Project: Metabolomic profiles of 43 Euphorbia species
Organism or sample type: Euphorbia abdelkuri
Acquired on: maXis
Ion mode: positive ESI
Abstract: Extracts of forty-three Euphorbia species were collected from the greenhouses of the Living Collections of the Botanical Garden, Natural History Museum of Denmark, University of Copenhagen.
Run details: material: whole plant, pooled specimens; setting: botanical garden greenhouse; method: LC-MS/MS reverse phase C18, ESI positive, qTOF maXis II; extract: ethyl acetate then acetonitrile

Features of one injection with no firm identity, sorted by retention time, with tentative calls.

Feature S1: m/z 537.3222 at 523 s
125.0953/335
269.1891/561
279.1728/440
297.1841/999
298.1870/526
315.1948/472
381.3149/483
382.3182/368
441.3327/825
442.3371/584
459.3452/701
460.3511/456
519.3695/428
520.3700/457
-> Small ions: 125.0953 C8H13O+. Formula: undetermined. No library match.

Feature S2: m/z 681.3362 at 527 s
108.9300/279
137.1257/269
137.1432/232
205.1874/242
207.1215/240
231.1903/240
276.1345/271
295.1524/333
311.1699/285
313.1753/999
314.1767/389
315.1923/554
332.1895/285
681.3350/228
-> Ion formula probably C37H49N2O10+. This ion alone may not settle the call.

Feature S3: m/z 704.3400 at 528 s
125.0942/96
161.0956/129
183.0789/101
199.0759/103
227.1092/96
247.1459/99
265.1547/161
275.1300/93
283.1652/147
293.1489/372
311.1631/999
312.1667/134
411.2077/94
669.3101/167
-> Formula: undetermined. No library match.

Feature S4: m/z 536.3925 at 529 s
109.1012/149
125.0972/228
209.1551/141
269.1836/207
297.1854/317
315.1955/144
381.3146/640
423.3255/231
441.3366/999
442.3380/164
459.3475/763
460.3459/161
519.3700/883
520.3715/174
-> Ion formula probably C31H54NO6+. This ion alone may not settle the call.

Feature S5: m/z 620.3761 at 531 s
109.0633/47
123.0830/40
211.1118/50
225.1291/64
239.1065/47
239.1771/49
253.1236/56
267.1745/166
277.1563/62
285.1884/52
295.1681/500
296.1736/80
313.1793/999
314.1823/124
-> Ion formula probably C34H54NO9+. Estimated probability 0.80.
Assigned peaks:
313.1793 = C23H23N+•
295.1681 = C20H23O2+
277.1563 = C20H21O+
239.1771 = C18H23+
109.0633 = C7H9O+

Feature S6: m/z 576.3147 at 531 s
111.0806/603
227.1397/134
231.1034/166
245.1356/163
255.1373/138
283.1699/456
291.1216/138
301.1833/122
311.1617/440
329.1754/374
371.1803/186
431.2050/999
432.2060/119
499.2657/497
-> Formula: undetermined. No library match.

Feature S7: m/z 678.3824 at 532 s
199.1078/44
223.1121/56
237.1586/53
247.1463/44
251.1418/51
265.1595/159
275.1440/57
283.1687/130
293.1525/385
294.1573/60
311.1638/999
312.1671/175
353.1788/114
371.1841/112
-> Ion formula probably C36H56NO11+. Estimated probability 0.77.
Assigned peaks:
371.1841 = C22H27O5+
353.1788 = C15H29O9+
311.1638 = C23H21N+•
293.1525 = C20H21O2+
283.1687 = C19H23O2+
251.1418 = C18H19O+
247.1463 = C19H19+

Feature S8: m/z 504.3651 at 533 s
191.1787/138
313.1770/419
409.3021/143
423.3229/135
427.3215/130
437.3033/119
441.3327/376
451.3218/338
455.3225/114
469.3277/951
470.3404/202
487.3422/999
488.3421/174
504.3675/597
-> Ion formula probably C30H50NO5+.

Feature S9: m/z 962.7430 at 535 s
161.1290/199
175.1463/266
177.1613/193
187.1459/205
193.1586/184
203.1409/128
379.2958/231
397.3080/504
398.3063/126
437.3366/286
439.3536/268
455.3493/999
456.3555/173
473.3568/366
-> Formula: undetermined. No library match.

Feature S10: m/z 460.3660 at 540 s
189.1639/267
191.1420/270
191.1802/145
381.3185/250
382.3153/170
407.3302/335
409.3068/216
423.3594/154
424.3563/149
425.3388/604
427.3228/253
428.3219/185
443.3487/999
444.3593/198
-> Formula: undetermined. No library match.

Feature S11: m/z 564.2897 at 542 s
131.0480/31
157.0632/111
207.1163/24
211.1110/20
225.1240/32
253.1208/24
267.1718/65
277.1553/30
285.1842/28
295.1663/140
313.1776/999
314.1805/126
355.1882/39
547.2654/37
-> Ion formula probably C33H42NO7+. Estimated probability 0.61.
Assigned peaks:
313.1776 = C20H25O3+
295.1663 = C20H23O2+
267.1718 = C19H23O+
157.0632 = C11H9O+

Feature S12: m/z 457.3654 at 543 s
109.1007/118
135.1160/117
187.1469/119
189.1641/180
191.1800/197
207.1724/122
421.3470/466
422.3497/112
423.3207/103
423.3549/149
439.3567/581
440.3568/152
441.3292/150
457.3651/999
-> Ion formula probably C30H49O3+. May be an in-source fragment.

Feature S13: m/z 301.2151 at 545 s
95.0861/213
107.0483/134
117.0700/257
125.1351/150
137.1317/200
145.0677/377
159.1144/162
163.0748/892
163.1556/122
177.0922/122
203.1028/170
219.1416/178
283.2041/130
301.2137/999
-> Likely formula C20H28O2 ([M+H]+, ion C20H29O2+).

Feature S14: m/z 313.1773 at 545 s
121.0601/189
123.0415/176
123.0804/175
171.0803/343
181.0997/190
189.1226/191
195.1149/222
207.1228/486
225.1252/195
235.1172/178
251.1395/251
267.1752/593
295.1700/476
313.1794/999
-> Ion formula probably C20H25O3+.

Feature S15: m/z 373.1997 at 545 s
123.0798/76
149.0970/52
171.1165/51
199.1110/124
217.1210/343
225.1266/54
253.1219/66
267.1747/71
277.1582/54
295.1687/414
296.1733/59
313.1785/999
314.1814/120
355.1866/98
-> Likely formula C22H28O5 ([M+H]+, ion C22H29O5+). Estimated probability 0.83.
Assigned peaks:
355.1866 = C22H27O4+ loss of H2O
313.1785 = C20H25O3+ loss of C2H4O2
295.1687 = C20H23O2+ loss of C2H6O3
225.1266 = C16H17O+ loss of C6H12O4
217.1210 = C14H17O2+ loss of C8H12O3
199.1110 = C14H15O+ loss of C8H14O4
171.1165 = C13H15+
123.0798 = C8H11O+

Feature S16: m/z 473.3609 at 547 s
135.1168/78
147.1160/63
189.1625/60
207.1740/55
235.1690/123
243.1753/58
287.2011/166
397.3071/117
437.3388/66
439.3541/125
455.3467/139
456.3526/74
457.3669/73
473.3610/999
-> Composition C30H49O4+; not identified further.

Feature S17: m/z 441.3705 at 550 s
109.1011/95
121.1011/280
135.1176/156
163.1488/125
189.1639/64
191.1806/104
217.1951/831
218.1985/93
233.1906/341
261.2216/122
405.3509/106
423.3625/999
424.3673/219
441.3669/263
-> Ion formula probably C30H49O2+. This ion alone may not settle the call.

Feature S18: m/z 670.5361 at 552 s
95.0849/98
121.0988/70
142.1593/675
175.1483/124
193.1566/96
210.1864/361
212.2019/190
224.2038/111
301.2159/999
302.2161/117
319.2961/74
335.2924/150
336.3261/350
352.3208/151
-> Ion formula probably C42H72NO5+.

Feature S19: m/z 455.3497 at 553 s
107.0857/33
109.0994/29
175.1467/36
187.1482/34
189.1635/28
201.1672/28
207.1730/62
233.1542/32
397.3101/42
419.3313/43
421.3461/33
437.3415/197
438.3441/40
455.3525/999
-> Formula: undetermined. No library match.

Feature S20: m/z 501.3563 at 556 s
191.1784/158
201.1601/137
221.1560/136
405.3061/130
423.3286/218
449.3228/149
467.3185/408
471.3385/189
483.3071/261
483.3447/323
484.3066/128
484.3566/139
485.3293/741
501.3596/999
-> Losses from the precursor: H2O to 483.3447. Formula: undetermined. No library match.

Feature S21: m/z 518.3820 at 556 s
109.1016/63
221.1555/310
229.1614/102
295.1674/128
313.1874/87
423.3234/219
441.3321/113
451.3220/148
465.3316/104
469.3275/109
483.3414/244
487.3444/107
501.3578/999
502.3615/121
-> Ion formula probably C31H52NO5+.

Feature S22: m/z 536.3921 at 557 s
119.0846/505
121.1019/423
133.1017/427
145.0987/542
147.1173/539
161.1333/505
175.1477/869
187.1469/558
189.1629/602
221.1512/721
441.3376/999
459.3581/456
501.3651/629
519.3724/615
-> Ion formula probably C31H54NO6+.

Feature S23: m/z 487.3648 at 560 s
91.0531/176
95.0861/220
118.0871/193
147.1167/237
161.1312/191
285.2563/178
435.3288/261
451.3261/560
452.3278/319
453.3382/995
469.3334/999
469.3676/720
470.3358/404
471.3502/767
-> Losses from the precursor: H2O + NH3 to 452.3278. Small ions: 161.1312 C12H17+, 91.0531 C7H7+. Possible markers: 91.0531 (benzyl or tropylium). Formula: undetermined. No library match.

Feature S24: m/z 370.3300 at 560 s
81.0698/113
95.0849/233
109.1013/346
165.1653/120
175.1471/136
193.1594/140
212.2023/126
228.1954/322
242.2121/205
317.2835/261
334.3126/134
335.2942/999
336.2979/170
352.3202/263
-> Ion formula probably C22H44NO3+. This ion alone may not settle the call.

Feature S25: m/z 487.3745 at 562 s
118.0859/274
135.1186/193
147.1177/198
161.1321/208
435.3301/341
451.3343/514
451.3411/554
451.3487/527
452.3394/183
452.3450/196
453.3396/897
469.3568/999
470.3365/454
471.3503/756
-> Ion formula probably C31H51O4+.

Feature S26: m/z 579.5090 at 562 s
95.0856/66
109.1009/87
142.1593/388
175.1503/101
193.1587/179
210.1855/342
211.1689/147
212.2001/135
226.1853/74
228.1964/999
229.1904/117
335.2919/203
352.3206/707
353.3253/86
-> Small ions: 109.1009 C8H13+, 95.0856 C7H11+. Formula: undetermined. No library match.

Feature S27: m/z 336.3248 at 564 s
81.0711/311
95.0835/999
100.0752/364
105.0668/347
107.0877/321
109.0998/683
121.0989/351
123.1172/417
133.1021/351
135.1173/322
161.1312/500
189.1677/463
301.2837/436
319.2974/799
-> Composition C22H42NO+; not identified further.

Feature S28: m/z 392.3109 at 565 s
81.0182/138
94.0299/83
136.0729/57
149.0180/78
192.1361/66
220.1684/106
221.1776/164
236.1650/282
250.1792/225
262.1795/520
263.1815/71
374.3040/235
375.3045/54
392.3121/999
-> Composition C22H43NNaO3+; not identified further. This ion alone may not settle the call.

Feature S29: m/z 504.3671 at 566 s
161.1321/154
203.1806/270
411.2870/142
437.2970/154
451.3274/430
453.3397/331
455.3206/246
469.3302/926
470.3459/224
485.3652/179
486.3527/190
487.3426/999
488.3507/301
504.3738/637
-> Losses from the precursor: H2O + NH3 to 469.3302. Small ions: 161.1321 C12H17+. Formula candidates: C27H54NO5S+, score 0.10. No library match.
